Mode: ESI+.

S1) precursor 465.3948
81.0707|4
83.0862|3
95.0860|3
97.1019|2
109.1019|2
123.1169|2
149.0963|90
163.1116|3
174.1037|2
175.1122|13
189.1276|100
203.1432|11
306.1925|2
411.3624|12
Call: Ion C29H53O4+, likely [M+H]+ of C29H52O4; structure open. Confidence 0.77. tR 7.7 min.
Fragment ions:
  411.3624 C29H47O+ (3 H2O lost)
  203.1432 C14H19O+
  189.1276 C13H17O+
  175.1122 C12H15O+
  149.0963 C10H13O+
  81.0707 C6H9+

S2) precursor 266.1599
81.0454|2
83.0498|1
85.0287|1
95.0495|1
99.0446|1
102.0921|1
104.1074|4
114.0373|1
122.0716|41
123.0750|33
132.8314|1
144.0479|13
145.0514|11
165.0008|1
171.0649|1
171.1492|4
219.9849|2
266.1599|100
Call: Low-mass fragments fit 171.1492 C9H19N2O+, 122.0716 C6H8N3+, 104.1074 C5H14NO+, 81.0454 C4H5N2+. No formula scored well. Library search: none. tR 0.9 min.

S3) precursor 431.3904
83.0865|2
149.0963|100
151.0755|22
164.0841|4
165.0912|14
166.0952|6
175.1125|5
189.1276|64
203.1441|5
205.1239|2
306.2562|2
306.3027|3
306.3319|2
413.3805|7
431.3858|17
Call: Tentatively alpha-Tocopherol, Cc1c(C)c2c(c(C)c1O)CCC(C)(CCCC(C)CCCC(C)CCCC(C)C)O2 or a related isomer (C29H50O2, [M+H]+). Class: Prenol lipids. Confidence 0.59. tR 8.4 min.
Chance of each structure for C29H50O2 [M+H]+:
  alpha-Tocopherol, Cc1c(C)c2c(c(C)c1O)CCC(C)(CCCC(C)CCCC(C)CCCC(C)C)O2, p=0.06
  Cc1cc(C)c2c(c1C)OC(C)(CCCC(C)CCCC(C)CCCC(C)C)C(O)C2, p=0.06
  Cc1cc(C)c2c(c1C)OC(C)(CCCC(C)CCCC(C)CCCC(C)CO)CC2 (in silico), p=0.06
  Cc1c(C)c2c(c(C)c1O)CC(C)(CCCC(C)CCCC(C)CCCC(C)C)OC2, p=0.04
  other, p=0.78
Fragment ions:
  431.3858 C29H51O2+ precursor
  203.1441 C14H19O+
  189.1276 C13H17O+
  175.1125 C12H15O+
  165.0912 C10H13O2+
  151.0755 C9H11O2+
  149.0963 C10H13O+

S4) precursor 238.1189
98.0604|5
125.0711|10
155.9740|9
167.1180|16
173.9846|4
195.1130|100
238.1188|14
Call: Losses from the precursor: HNCO to 195.1130. Tentative formulas, best first: C11H16N3O3+ (72% of fragment height). If right, neutral C11H15N3O3, [M+H]+. Assuming C11H16N3O3+: fragment formulas: 195.1130 C10H15N2O2+, 167.1180 C9H15N2O+, 125.0711 C6H9N2O+, 98.0604 C5H8NO+. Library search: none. tR 2.0 min.

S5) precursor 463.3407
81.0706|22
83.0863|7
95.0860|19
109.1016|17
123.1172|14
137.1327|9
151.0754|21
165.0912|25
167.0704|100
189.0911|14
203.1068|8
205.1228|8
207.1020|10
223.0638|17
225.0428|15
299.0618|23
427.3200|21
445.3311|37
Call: Ion formula C28H47O5+; adduct and structure open. A better scan would help confirm this. Confidence 0.92. tR 8.2 min.
Fragment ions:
  445.3311 C28H45O4+ (H2O lost)
  427.3200 C28H43O3+ (2 H2O lost)
  207.1020 C12H15O3+
  205.1228 C13H17O2+
  203.1068 C13H15O2+
  189.0911 C12H13O2+
  167.0704 C9H11O3+
  165.0912 C10H13O2+
  151.0754 C9H11O2+
  137.1327 C10H17+
  123.1172 C9H15+
  109.1016 C8H13+
  95.0860 C7H11+
  83.0863 C6H11+
  81.0706 C6H9+

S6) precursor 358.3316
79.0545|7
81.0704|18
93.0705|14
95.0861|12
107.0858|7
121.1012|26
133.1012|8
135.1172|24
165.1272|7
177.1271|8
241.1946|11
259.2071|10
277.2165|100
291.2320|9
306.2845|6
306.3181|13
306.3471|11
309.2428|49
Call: Ion formula probably C21H44NO3+. This spectrum alone may not be enough to confirm it. Some main peaks are unassigned, so the spectrum may be mixed. tR 8.5 min.

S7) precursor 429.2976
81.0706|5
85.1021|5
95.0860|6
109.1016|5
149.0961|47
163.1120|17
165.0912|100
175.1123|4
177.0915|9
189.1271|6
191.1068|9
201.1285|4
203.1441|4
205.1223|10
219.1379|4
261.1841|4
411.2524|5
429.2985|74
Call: Tentatively Methyl Deoxycholate, COC(=O)CCC(C)C1CCC2C3CCC4CC(O)CCC4(C)C3CC(O)C12C or a related isomer (C25H42O4, [M+Na]+). This ion alone may not settle the call. Confidence 0.61. tR 8.1 min.
Fragment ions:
  429.2985 C25H42NaO4+ precursor
  219.1379 C14H19O2+
  205.1223 C13H17O2+
  203.1441 C14H19O+
  191.1068 C12H15O2+
  189.1271 C13H17O+
  177.0915 C11H13O2+
  165.0912 C10H13O2+
  163.1120 C11H15O+
  149.0961 C10H13O+
  109.1016 C8H13+
  95.0860 C7H11+
  85.1021 C6H13+
  81.0706 C6H9+

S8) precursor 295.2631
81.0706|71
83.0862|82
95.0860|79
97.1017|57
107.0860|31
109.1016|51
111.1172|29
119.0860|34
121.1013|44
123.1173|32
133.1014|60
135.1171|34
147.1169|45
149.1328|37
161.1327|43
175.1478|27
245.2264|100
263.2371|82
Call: Ion C19H35O2+, likely [M+H]+ of C19H34O2; structure open. Class: Fatty Acyls. Confidence 0.83. tR 8.3 min.
Fragment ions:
  263.2371 C18H31O+ (CH4O lost)
  245.2264 C18H29+ (CH6O2 lost)
  161.1327 C12H17+
  149.1328 C11H17+
  147.1169 C11H15+
  135.1171 C10H15+
  133.1014 C10H13+
  123.1173 C9H15+
  121.1013 C9H13+
  119.0860 C9H11+
  111.1172 C8H15+
  109.1016 C8H13+
  107.0860 C8H11+
  97.1017 C7H13+
  95.0860 C7H11+
  83.0862 C6H11+
  81.0706 C6H9+

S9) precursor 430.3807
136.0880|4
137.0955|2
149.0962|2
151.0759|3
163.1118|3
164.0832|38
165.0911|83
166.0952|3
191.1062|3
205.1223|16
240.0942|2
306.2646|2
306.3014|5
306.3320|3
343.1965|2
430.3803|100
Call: Tentative formulas, best first: C25H53NO2P+ (63% of fragment height). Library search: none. tR 8.3 min.

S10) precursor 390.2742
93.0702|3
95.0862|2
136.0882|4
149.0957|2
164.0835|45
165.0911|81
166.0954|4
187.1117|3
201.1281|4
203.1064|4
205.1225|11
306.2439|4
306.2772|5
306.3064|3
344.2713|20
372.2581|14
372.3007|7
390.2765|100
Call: Tentative formulas, best first: C22H36N3O3+ (69% of fragment height). If right, neutral C22H35N3O3, [M+H]+. Assuming C22H36N3O3+: peaks explained: 344.2713 C21H34N3O+, 306.2439 C19H32NO2+, 205.1225 C13H17O2+, 203.1064 C13H15O2+, 201.1281 C14H17O+, 165.0911 C10H13O2+. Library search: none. tR 8.0 min.

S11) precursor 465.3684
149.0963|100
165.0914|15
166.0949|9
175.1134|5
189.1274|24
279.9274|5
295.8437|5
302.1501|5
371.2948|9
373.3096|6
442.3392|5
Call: Ion formula probably C27H49N2O4+. A better scan would help confirm this. Confidence 0.70. tR 8.1 min.
Fragment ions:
  373.3096 C25H41O2+ (C2H8N2O2 lost)
  371.2948 C25H39O2+ (C2H10N2O2 lost)
  189.1274 C13H17O+
  165.0914 C10H13O2+
  149.0963 C10H13O+

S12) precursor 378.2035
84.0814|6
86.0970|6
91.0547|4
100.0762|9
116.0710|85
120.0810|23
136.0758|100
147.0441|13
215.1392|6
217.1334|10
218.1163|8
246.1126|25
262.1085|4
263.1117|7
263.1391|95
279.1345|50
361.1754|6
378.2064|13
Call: Tentatively Val-Tyr-Pro, CC(C)C(N)C(=O)NC(Cc1ccc(O)cc1)C(=O)N1CCCC1C(=O)O or a related isomer (C19H27N3O5, [M+H]+). Class: Carboxylic acids and derivatives. Confidence 0.52. tR 1.0 min.
Chance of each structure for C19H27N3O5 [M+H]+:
  Val-Tyr-Pro, CC(C)C(N)C(=O)NC(Cc1ccc(O)cc1)C(=O)N1CCCC1C(=O)O, p=0.13
  NCCCCC(=O)NC(Cc1ccc(O)cc1)C(=O)N1CCCC1C(=O)O (in silico), p=0.11
  Tyr-Val-Pro, CC(C)C(NC(=O)C(N)Cc1ccc(O)cc1)C(=O)N1CCCC1C(=O)O, p=0.07
  other, p=0.69
Fragment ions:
  378.2064 C19H28N3O5+ precursor
  361.1754 C19H25N2O5+ (NH3 lost)
  279.1345 C14H19N2O4+ (C5H9NO lost)
  263.1391 C14H19N2O3+
  262.1085 C14H16NO4+
  246.1126 C14H16NO3+
  217.1334 C13H17N2O+
  215.1392 C10H19N2O3+
  147.0441 C9H7O2+
  136.0758 C8H10NO+
  120.0810 C8H10N+
  116.0710 C5H10NO2+
  100.0762 C5H10NO+
  91.0547 C7H7+
  86.0970 C5H12N+
  84.0814 C5H10N+

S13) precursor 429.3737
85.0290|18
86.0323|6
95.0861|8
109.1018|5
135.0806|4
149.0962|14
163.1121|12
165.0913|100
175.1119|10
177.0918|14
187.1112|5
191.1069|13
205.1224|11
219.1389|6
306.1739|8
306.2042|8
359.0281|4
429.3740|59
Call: Ion formula probably C29H49O2+. Confidence 0.80. tR 7.5 min.
Fragment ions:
  429.3740 C29H49O2+ precursor
  219.1389 C14H19O2+
  205.1224 C13H17O2+
  191.1069 C12H15O2+
  187.1112 C13H15O+
  177.0918 C11H13O2+
  175.1119 C12H15O+
  165.0913 C10H13O2+
  163.1121 C11H15O+
  149.0962 C10H13O+
  135.0806 C9H11O+
  109.1018 C8H13+
  95.0861 C7H11+
  85.0290 C4H5O2+

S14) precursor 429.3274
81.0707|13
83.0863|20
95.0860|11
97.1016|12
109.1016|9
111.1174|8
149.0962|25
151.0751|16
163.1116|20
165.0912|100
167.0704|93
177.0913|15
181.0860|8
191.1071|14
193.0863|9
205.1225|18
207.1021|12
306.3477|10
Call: Low-mass fragments fit 149.0962 C10H13O+, 111.1174 C8H15+, 109.1016 C8H13+, 97.1016 C7H13+, 95.0860 C7H11+. No formula scored well. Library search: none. tR 8.8 min.

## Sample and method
Sample origin: Mus musculus
MS platform: Q Exactive
Material: feces
Method: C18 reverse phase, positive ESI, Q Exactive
Time: day 12
Health: healthy
Treatment: iron-deficient diet
Extract: methanol-water (4:1)
Data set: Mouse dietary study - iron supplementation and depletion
